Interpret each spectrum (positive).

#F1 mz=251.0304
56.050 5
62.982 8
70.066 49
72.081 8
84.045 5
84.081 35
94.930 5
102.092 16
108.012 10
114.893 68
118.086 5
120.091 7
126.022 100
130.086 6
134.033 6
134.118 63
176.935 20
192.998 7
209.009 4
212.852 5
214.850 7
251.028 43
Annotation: Unknown. RT = 15 s

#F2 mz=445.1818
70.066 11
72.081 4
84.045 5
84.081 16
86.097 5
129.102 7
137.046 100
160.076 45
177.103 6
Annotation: Fragments with one fitting formula: 84.081 C5H10N+, 70.066 C4H8N+. Often a marker: 84.081 (lysine or pipecolate immonium); isomers are possible. RT = 30 s

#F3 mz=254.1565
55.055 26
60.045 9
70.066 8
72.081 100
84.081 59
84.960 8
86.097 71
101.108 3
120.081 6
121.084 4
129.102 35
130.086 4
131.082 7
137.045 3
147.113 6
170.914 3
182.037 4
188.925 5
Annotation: Candidate ion formulas, none certain: C14H24NOS+, score 0.82. If right, neutral C14H23NOS, [M+H]+. Under C14H24NOS+: assigned ions: 120.081 C8H10N+, 86.097 C5H12N+, 84.081 C5H10N+, 72.081 C4H10N+, 70.066 C4H8N+, 60.045 C2H6NO+, 55.055 C4H7+. RT = 55 s

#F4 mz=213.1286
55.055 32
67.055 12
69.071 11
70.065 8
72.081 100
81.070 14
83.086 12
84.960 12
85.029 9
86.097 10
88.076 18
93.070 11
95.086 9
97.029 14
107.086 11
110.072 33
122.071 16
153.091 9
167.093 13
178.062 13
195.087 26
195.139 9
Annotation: Fragments with one fitting formula: 107.086 C8H11+, 95.086 C7H11+, 93.070 C7H9+, 81.070 C6H9+, 69.071 C5H9+, 67.055 C5H7+, 55.055 C4H7+. RT = 111 s

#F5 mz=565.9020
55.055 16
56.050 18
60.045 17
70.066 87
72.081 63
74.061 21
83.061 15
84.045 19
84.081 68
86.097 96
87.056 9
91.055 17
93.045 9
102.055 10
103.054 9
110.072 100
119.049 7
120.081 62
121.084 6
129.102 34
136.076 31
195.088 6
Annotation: Fragments with one fitting formula: 120.081 C8H10N+, 110.072 C5H8N3+, 103.054 C8H7+, 102.055 C4H8NO2+, 93.045 C5H5N2+, 91.055 C7H7+, 87.056 C3H7N2O+, 86.097 C5H12N+, 84.081 C5H10N+, 84.045 C4H6NO+, 83.061 C4H7N2+, 74.061 C3H8NO+, 72.081 C4H10N+, 70.066 C4H8N+, 60.045 C2H6NO+, 56.050 C3H6N+, 55.055 C4H7+. Often a marker: 120.081 (phenylalanine immonium), 110.072 (histidine immonium), 91.055 (benzyl or tropylium); isomers are possible. RT = 146 s

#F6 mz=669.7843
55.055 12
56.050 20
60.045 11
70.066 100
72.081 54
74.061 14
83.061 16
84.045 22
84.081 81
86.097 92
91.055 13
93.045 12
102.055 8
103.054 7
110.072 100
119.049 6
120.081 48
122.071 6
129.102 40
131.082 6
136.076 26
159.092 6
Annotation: Fragments with one fitting formula: 159.092 C10H11N2+, 131.082 C5H11N2O2+, 122.071 C6H8N3+, 120.081 C8H10N+, 110.072 C5H8N3+, 103.054 C8H7+, 102.055 C4H8NO2+, 93.045 C5H5N2+, 91.055 C7H7+, 86.097 C5H12N+, 84.081 C5H10N+, 84.045 C4H6NO+, 83.061 C4H7N2+, 74.061 C3H8NO+, 72.081 C4H10N+, 70.066 C4H8N+, 60.045 C2H6NO+, 56.050 C3H6N+, 55.055 C4H7+. Often a marker: 120.081 (phenylalanine immonium), 110.072 (histidine immonium), 86.097 (leucine or isoleucine immonium); isomers are possible. RT = 147 s

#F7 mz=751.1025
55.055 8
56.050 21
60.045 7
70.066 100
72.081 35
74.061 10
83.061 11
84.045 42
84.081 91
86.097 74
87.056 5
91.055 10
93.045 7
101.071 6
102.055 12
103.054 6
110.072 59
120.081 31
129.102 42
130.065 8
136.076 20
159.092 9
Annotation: Fragments with one fitting formula: 159.092 C10H11N2+, 130.065 C9H8N+, 120.081 C8H10N+, 110.072 C5H8N3+, 103.054 C8H7+, 102.055 C4H8NO2+, 101.071 C4H9N2O+, 93.045 C5H5N2+, 91.055 C7H7+, 87.056 C3H7N2O+, 86.097 C5H12N+, 84.081 C5H10N+, 84.045 C4H6NO+, 83.061 C4H7N2+, 74.061 C3H8NO+, 72.081 C4H10N+, 70.066 C4H8N+, 60.045 C2H6NO+, 56.050 C3H6N+, 55.055 C4H7+. Often a marker: 120.081 (phenylalanine immonium), 110.072 (histidine immonium), 86.097 (leucine or isoleucine immonium); isomers are possible. RT = 147 s

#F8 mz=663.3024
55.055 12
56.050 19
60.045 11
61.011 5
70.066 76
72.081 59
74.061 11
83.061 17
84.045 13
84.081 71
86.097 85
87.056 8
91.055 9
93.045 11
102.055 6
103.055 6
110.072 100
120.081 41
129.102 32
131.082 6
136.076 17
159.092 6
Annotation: Fragments with one fitting formula: 159.092 C10H11N2+, 131.082 C5H11N2O2+, 120.081 C8H10N+, 110.072 C5H8N3+, 103.055 C8H7+, 102.055 C4H8NO2+, 93.045 C5H5N2+, 91.055 C7H7+, 87.056 C3H7N2O+, 86.097 C5H12N+, 84.081 C5H10N+, 84.045 C4H6NO+, 83.061 C4H7N2+, 74.061 C3H8NO+, 72.081 C4H10N+, 70.066 C4H8N+, 60.045 C2H6NO+, 56.050 C3H6N+, 55.055 C4H7+. Often a marker: 120.081 (phenylalanine immonium), 110.072 (histidine immonium), 86.097 (leucine or isoleucine immonium); isomers are possible. RT = 147 s

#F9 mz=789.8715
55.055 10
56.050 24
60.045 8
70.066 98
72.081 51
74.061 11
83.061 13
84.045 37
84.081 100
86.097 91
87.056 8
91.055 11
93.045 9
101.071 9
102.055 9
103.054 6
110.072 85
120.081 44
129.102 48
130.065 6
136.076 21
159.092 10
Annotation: Fragments with one fitting formula: 159.092 C10H11N2+, 130.065 C9H8N+, 120.081 C8H10N+, 103.054 C8H7+, 102.055 C4H8NO2+, 101.071 C4H9N2O+, 93.045 C5H5N2+, 91.055 C7H7+, 87.056 C3H7N2O+, 86.097 C5H12N+, 84.081 C5H10N+, 84.045 C4H6NO+, 83.061 C4H7N2+, 74.061 C3H8NO+, 72.081 C4H10N+, 70.066 C4H8N+, 60.045 C2H6NO+, 56.050 C3H6N+, 55.055 C4H7+. Often a marker: 120.081 (phenylalanine immonium), 86.097 (leucine or isoleucine immonium), 84.081 (lysine or pipecolate immonium); isomers are possible. RT = 148 s

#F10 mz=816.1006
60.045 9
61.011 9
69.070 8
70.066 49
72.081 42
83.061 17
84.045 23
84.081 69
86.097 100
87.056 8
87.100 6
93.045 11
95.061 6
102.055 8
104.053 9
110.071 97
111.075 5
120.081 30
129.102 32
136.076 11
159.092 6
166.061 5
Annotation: Fragments with one fitting formula: 159.092 C10H11N2+, 120.081 C8H10N+, 110.071 C5H8N3+, 102.055 C4H8NO2+, 95.061 C5H7N2+, 93.045 C5H5N2+, 87.056 C3H7N2O+, 86.097 C5H12N+, 84.081 C5H10N+, 84.045 C4H6NO+, 83.061 C4H7N2+, 72.081 C4H10N+, 70.066 C4H8N+, 69.070 C5H9+, 60.045 C2H6NO+. Often a marker: 120.081 (phenylalanine immonium), 110.071 (histidine immonium), 86.097 (leucine or isoleucine immonium); isomers are possible. RT = 148 s

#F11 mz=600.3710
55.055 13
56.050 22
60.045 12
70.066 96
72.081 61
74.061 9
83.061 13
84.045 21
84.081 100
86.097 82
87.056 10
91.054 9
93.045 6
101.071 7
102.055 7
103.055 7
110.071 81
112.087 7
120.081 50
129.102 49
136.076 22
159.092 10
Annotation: Tentative composition C27H50N7O8+. Another ion of the same compound would help confirm this. RT = 149 s.
Peak assignments: 55.055: C4H7+ | 56.050: C3H6N+ | 60.045: C2H6NO+ | 70.066: C4H8N+ | 72.081: C4H10N+ | 74.061: C3H8NO+ | 83.061: C4H7N2+ | 84.045: C4H6NO+ | 84.081: C5H10N+ | 86.097: C5H12N+ | 87.056: C3H7N2O+ | 91.054: C7H7+ | 93.045: C5H5N2+ | 101.071: C4H9N2O+ | 102.055: C4H8NO2+ | 103.055: C8H7+ | 110.071: C5H8N3+ | 112.087: C5H10N3+ | 120.081: C8H10N+ | 129.102: C6H13N2O+ | 136.076: C8H10NO+ | 159.092: C10H11N2+

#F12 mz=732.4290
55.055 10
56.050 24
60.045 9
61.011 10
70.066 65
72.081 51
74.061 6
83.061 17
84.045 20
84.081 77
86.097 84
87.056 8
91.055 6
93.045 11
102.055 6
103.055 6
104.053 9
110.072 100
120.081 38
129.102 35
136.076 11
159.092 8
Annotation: Fragments with one fitting formula: 159.092 C10H11N2+, 120.081 C8H10N+, 110.072 C5H8N3+, 103.055 C8H7+, 102.055 C4H8NO2+, 93.045 C5H5N2+, 91.055 C7H7+, 87.056 C3H7N2O+, 86.097 C5H12N+, 84.081 C5H10N+, 84.045 C4H6NO+, 83.061 C4H7N2+, 74.061 C3H8NO+, 72.081 C4H10N+, 70.066 C4H8N+, 60.045 C2H6NO+, 56.050 C3H6N+, 55.055 C4H7+. Often a marker: 120.081 (phenylalanine immonium), 110.072 (histidine immonium), 86.097 (leucine or isoleucine immonium); isomers are possible. RT = 149 s

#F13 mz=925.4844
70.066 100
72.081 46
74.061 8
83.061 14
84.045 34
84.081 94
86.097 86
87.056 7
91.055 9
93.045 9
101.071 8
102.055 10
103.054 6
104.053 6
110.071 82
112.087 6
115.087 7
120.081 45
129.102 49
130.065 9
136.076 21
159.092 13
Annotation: Fragments with one fitting formula: 159.092 C10H11N2+, 130.065 C9H8N+, 120.081 C8H10N+, 115.087 C5H11N2O+, 110.071 C5H8N3+, 103.054 C8H7+, 102.055 C4H8NO2+, 101.071 C4H9N2O+, 93.045 C5H5N2+, 91.055 C7H7+, 87.056 C3H7N2O+, 86.097 C5H12N+, 84.081 C5H10N+, 84.045 C4H6NO+, 83.061 C4H7N2+, 74.061 C3H8NO+, 72.081 C4H10N+, 70.066 C4H8N+. Often a marker: 120.081 (phenylalanine immonium), 110.071 (histidine immonium), 86.097 (leucine or isoleucine immonium); isomers are possible. RT = 151 s

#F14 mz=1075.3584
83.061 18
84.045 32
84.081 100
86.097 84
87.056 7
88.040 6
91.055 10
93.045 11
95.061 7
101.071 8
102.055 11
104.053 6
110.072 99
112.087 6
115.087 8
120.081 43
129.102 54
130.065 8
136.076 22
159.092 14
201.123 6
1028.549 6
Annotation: Fragments with one fitting formula: 159.092 C10H11N2+, 130.065 C9H8N+, 120.081 C8H10N+, 115.087 C5H11N2O+, 110.072 C5H8N3+, 102.055 C4H8NO2+, 101.071 C4H9N2O+, 95.061 C5H7N2+, 93.045 C5H5N2+, 91.055 C7H7+, 88.040 C3H6NO2+, 87.056 C3H7N2O+, 86.097 C5H12N+, 84.081 C5H10N+, 84.045 C4H6NO+, 83.061 C4H7N2+. Often a marker: 120.081 (phenylalanine immonium), 110.072 (histidine immonium), 86.097 (leucine or isoleucine immonium); isomers are possible. RT = 151 s

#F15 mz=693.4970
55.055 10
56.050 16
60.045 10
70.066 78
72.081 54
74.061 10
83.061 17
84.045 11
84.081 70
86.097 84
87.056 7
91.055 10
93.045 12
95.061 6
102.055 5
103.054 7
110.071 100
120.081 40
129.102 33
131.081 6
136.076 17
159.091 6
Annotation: Fragments with one fitting formula: 159.091 C10H11N2+, 131.081 C5H11N2O2+, 120.081 C8H10N+, 110.071 C5H8N3+, 103.054 C8H7+, 95.061 C5H7N2+, 93.045 C5H5N2+, 91.055 C7H7+, 87.056 C3H7N2O+, 86.097 C5H12N+, 84.081 C5H10N+, 84.045 C4H6NO+, 83.061 C4H7N2+, 74.061 C3H8NO+, 72.081 C4H10N+, 70.066 C4H8N+, 60.045 C2H6NO+, 56.050 C3H6N+, 55.055 C4H7+. Often a marker: 120.081 (phenylalanine immonium), 110.071 (histidine immonium), 86.097 (leucine or isoleucine immonium); isomers are possible. RT = 152 s

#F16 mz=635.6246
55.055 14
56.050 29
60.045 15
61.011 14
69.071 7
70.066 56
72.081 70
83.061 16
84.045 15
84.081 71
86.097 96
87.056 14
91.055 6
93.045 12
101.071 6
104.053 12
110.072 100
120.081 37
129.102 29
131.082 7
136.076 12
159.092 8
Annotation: Fragments with one fitting formula: 159.092 C10H11N2+, 131.082 C5H11N2O2+, 120.081 C8H10N+, 110.072 C5H8N3+, 101.071 C4H9N2O+, 93.045 C5H5N2+, 91.055 C7H7+, 87.056 C3H7N2O+, 86.097 C5H12N+, 84.081 C5H10N+, 84.045 C4H6NO+, 83.061 C4H7N2+, 72.081 C4H10N+, 70.066 C4H8N+, 69.071 C5H9+, 60.045 C2H6NO+, 56.050 C3H6N+, 55.055 C4H7+. Often a marker: 120.081 (phenylalanine immonium), 110.072 (histidine immonium), 86.097 (leucine or isoleucine immonium); isomers are possible. RT = 153 s

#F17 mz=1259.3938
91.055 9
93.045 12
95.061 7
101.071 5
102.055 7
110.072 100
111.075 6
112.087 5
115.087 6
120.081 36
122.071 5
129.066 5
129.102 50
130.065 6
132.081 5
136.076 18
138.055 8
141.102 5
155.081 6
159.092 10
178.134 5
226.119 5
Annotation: Fragments with one fitting formula: 159.092 C10H11N2+, 130.065 C9H8N+, 129.066 C5H9N2O2+, 120.081 C8H10N+, 115.087 C5H11N2O+, 102.055 C4H8NO2+, 101.071 C4H9N2O+, 95.061 C5H7N2+, 93.045 C5H5N2+, 91.055 C7H7+. Often a marker: 120.081 (phenylalanine immonium); isomers are possible. RT = 153 s

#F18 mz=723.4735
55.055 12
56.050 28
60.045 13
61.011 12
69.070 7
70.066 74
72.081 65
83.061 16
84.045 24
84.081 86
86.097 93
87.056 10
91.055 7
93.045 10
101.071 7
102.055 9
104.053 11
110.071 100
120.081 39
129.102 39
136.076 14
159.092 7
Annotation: Fragments with one fitting formula: 159.092 C10H11N2+, 120.081 C8H10N+, 110.071 C5H8N3+, 102.055 C4H8NO2+, 101.071 C4H9N2O+, 93.045 C5H5N2+, 91.055 C7H7+, 87.056 C3H7N2O+, 86.097 C5H12N+, 84.081 C5H10N+, 84.045 C4H6NO+, 83.061 C4H7N2+, 72.081 C4H10N+, 70.066 C4H8N+, 69.070 C5H9+, 60.045 C2H6NO+, 56.050 C3H6N+, 55.055 C4H7+. Often a marker: 120.081 (phenylalanine immonium), 110.071 (histidine immonium), 86.097 (leucine or isoleucine immonium); isomers are possible. RT = 153 s

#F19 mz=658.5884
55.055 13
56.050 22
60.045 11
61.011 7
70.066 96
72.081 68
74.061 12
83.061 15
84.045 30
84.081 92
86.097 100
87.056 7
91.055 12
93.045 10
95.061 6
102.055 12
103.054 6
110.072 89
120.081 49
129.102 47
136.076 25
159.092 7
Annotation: Fragments with one fitting formula: 159.092 C10H11N2+, 120.081 C8H10N+, 110.072 C5H8N3+, 103.054 C8H7+, 102.055 C4H8NO2+, 95.061 C5H7N2+, 93.045 C5H5N2+, 91.055 C7H7+, 87.056 C3H7N2O+, 86.097 C5H12N+, 84.081 C5H10N+, 84.045 C4H6NO+, 83.061 C4H7N2+, 74.061 C3H8NO+, 72.081 C4H10N+, 70.066 C4H8N+, 60.045 C2H6NO+, 56.050 C3H6N+, 55.055 C4H7+. Often a marker: 120.081 (phenylalanine immonium), 110.072 (histidine immonium), 86.097 (leucine or isoleucine immonium); isomers are possible. Candidate ion formulas, none certain: C41H76N3O3+, score 0.09. RT = 154 s

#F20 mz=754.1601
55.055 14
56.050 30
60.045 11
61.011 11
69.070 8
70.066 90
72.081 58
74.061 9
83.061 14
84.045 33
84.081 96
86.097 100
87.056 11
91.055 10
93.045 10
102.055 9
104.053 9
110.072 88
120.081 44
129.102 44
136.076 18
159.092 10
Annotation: Fragments with one fitting formula: 159.092 C10H11N2+, 120.081 C8H10N+, 110.072 C5H8N3+, 102.055 C4H8NO2+, 93.045 C5H5N2+, 91.055 C7H7+, 87.056 C3H7N2O+, 86.097 C5H12N+, 84.081 C5H10N+, 84.045 C4H6NO+, 83.061 C4H7N2+, 74.061 C3H8NO+, 72.081 C4H10N+, 70.066 C4H8N+, 69.070 C5H9+, 60.045 C2H6NO+, 56.050 C3H6N+, 55.055 C4H7+. Often a marker: 120.081 (phenylalanine immonium), 110.072 (histidine immonium), 84.081 (lysine or pipecolate immonium); isomers are possible. RT = 154 s

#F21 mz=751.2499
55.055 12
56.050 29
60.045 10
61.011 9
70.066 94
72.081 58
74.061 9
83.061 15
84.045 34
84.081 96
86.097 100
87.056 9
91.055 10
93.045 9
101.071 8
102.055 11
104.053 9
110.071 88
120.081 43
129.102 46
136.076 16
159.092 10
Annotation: Fragments with one fitting formula: 159.092 C10H11N2+, 120.081 C8H10N+, 110.071 C5H8N3+, 102.055 C4H8NO2+, 101.071 C4H9N2O+, 93.045 C5H5N2+, 91.055 C7H7+, 87.056 C3H7N2O+, 86.097 C5H12N+, 84.081 C5H10N+, 84.045 C4H6NO+, 83.061 C4H7N2+, 74.061 C3H8NO+, 72.081 C4H10N+, 70.066 C4H8N+, 60.045 C2H6NO+, 56.050 C3H6N+, 55.055 C4H7+. Often a marker: 120.081 (phenylalanine immonium), 110.071 (histidine immonium), 84.081 (lysine or pipecolate immonium); isomers are possible. Candidate ion formulas, none certain: C29H43N4O19+, score 0.21. RT = 156 s

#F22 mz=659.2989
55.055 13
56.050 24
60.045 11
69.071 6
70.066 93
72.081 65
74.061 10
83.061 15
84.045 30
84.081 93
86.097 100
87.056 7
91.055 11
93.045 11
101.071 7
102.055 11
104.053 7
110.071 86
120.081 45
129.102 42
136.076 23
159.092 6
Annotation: Fragments with one fitting formula: 159.092 C10H11N2+, 120.081 C8H10N+, 110.071 C5H8N3+, 102.055 C4H8NO2+, 101.071 C4H9N2O+, 93.045 C5H5N2+, 91.055 C7H7+, 87.056 C3H7N2O+, 86.097 C5H12N+, 84.081 C5H10N+, 84.045 C4H6NO+, 83.061 C4H7N2+, 74.061 C3H8NO+, 72.081 C4H10N+, 70.066 C4H8N+, 69.071 C5H9+, 60.045 C2H6NO+, 56.050 C3H6N+, 55.055 C4H7+. Often a marker: 120.081 (phenylalanine immonium), 110.071 (histidine immonium), 86.097 (leucine or isoleucine immonium); isomers are possible. RT = 156 s

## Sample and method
Species: Golden Syrian hamster
Acquired on: Q Exactive Plus
Preparation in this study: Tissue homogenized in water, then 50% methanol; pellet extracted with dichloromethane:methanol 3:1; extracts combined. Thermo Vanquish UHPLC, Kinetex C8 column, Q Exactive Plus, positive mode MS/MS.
Health: uninfected
Method: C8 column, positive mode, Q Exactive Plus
Material: spleen
Treatment: no antibiotics
Project: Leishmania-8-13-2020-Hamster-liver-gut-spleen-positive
